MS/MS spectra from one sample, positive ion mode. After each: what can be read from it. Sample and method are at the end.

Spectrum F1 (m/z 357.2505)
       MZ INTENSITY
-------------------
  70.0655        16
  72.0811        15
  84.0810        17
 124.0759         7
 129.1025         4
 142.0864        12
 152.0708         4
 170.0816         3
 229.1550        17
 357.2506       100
Best ion formula, uncertain: C17H33N4O4+. This spectrum alone may not be enough to confirm it. Elutes at 1.0 min.
Peak assignments: 357.2506 C17H33N4O4+ (precursor); 229.1550 C11H21N2O3+; 170.0816 C8H12NO3+; 152.0708 C8H10NO2+; 142.0864 C7H12NO2+; 129.1025 C6H13N2O+; 124.0759 C7H10NO+; 84.0810 C5H10N+; 72.0811 C4H10N+; 70.0655 C4H8N+

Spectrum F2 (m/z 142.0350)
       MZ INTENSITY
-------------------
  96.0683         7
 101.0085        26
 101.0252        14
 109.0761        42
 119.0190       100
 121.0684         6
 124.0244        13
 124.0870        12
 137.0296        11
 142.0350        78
Reads as magnesium adduct ion (MgC4H8NO3+). This scan alone may not settle the call. Elutes at 1.0 min.

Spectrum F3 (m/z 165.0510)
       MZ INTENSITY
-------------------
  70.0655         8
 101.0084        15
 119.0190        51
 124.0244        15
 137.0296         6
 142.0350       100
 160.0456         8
Reads as magnesium adduct ion (MgC6H9N2O2+). Elutes at 1.0 min.

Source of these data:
Source given for the study: 818|Bacteroides thetaiotaomicron
Mass spectrometer: Q Exactive
Sample: medium: PSB; method: C18 reverse phase, positive mode, Q Exactive; time: 0 h; treatment: Beef extract; extract: C18 SPE, methanol-water (1:1)
Title: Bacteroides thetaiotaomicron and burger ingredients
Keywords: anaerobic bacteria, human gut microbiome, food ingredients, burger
